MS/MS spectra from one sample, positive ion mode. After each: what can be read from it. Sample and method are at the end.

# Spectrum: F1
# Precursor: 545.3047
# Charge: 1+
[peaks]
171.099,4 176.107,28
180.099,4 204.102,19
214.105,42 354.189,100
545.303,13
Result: Candidate ion formulas, none certain: C24H46N2NaO10+ (100% of fragment height). Observed at 12.7 min.

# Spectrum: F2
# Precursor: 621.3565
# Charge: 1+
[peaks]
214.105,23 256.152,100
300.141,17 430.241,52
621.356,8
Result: Unassigned. Observed at 13.3 min.

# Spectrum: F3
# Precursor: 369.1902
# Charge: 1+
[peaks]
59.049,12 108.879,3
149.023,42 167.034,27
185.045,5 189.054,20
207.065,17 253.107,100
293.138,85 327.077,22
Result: Ion C19H29O7+, likely [M+H]+ of C19H28O7; structure open. Observed at 13.1 min.

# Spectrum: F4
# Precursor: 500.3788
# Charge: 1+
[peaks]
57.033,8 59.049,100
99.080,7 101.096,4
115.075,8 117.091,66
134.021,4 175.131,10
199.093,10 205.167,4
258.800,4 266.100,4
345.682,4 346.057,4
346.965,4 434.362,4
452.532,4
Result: [M+NH4]+ of C24H50O9, probably PPG (8), CC(O)COC(C)COC(C)COC(C)COC(C)COC(C)COC(C)COC(C)CO. Class: Organooxygen compounds. Observed at 12.9 min.
Candidates for C24H50O9 [M+NH4]+, with the chance of each: PPG (8), CC(O)COC(C)COC(C)COC(C)COC(C)COC(C)COC(C)COC(C)CO, p=0.71; CC(O)COC(C)COC(C)COC(C)COCC(C)OCC(C)OCC(C)OCC(C)O, p=0.06; other, p=0.23

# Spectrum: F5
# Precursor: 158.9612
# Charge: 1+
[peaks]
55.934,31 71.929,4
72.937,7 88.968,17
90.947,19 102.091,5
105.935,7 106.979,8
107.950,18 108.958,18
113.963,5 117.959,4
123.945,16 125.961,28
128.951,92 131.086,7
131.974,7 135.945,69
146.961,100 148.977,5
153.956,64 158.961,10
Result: Likely inorganic or metal-containing ion. Observed at 12.7 min.

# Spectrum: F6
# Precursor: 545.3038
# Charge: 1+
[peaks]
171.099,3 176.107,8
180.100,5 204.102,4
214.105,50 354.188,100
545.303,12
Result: Candidate ion formulas, none certain: C24H46N2NaO10+ (100% of fragment height). The first would be C24H46N2O10 as [M+Na]+. Observed at 12.8 min.

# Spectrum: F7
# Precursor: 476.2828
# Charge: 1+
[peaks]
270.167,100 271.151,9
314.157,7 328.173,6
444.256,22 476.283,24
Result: Candidate ion formulas, none certain: C21H43NNaO9+ (100% of fragment height). Neutral losses: CH4O to 444.256. Observed at 12.7 min.

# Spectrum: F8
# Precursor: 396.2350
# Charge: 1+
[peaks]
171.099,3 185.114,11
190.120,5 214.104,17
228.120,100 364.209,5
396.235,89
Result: Ion formula probably C19H35NNaO6+. Observed at 13.1 min.

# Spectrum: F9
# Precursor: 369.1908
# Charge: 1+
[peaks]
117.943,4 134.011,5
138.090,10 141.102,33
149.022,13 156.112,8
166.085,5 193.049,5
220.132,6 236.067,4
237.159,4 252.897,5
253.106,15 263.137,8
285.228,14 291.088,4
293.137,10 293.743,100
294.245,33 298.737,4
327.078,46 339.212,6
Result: Ion formula probably C19H29O7+. This scan alone may not settle the call. Much of the strong signal is not assigned to this ion. Observed at 13.3 min.

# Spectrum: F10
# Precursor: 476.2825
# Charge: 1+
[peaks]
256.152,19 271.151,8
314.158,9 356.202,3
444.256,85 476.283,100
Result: Candidate ion formulas, none certain: C21H43NNaO9+ (93% of fragment height). The first would be C21H43NO9 as [M+Na]+. Neutral losses: CH4O to 444.256. Observed at 13.3 min.

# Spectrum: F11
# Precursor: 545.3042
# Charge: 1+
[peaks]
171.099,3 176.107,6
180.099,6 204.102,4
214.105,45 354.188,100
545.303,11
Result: Candidate ion formulas, none certain: C24H46N2NaO10+ (100% of fragment height). Observed at 12.8 min.

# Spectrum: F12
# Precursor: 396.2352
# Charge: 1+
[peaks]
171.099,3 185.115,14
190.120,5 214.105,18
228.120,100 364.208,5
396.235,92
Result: Ion formula probably C19H35NNaO6+. Observed at 13.1 min.

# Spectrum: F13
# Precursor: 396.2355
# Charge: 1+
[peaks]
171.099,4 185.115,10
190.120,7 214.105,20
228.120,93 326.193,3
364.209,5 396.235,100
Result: Ion formula probably C19H35NNaO6+. Observed at 13.2 min.

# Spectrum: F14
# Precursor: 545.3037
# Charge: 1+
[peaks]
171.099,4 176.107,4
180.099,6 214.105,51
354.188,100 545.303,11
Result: Candidate ion formulas, none certain: C24H46N2NaO10+ (100% of fragment height). The first would be C24H46N2O10 as [M+Na]+. Observed at 12.9 min.

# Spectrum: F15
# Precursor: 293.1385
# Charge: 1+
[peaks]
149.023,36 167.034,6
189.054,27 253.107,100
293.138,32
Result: Ion formula probably C16H21O5+. Observed at 12.7 min.

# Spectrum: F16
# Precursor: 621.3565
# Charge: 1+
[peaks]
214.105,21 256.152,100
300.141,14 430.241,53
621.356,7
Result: No annotation. Observed at 13.3 min.

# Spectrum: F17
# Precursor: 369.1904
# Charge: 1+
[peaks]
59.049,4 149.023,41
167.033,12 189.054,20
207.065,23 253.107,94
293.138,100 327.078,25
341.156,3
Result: Ion C19H29O7+, likely [M+H]+ of C19H28O7; structure open. Observed at 13.1 min.

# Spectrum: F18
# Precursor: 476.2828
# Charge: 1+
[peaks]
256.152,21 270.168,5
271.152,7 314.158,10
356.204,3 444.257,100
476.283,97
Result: Candidate ion formulas, none certain: C21H43NNaO9+ (96% of fragment height). Neutral losses: CH4O to 444.257. Observed at 13.2 min.

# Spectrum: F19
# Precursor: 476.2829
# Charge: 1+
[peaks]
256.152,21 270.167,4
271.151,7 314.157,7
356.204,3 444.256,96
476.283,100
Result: Candidate ion formulas, none certain: C21H43NNaO9+ (96% of fragment height). Neutral losses: CH4O to 444.256. Observed at 13.2 min.

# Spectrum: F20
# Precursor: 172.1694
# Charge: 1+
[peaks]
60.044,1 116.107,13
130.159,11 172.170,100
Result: [M+H]+ of C10H21NO, probably N,N-Dibutylacetamide, CCCCN(CCCC)C(C)=O. Observed at 13.1 min.
Candidates for C10H21NO [M+H]+, with the chance of each: N,N-Dibutylacetamide, CCCCN(CCCC)C(C)=O, p=0.71; other, p=0.29

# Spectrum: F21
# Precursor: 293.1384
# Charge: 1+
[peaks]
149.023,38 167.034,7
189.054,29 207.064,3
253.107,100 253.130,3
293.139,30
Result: Ion formula probably C16H21O5+. Observed at 13.3 min.

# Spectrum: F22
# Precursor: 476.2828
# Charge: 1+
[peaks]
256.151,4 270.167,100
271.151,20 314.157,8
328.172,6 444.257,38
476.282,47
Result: Candidate ion formulas, none certain: C21H43NNaO9+ (96% of fragment height). Neutral losses: CH4O to 444.257. Observed at 12.8 min.

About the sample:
Instrument: Q Exactive
Run type: blank
Project: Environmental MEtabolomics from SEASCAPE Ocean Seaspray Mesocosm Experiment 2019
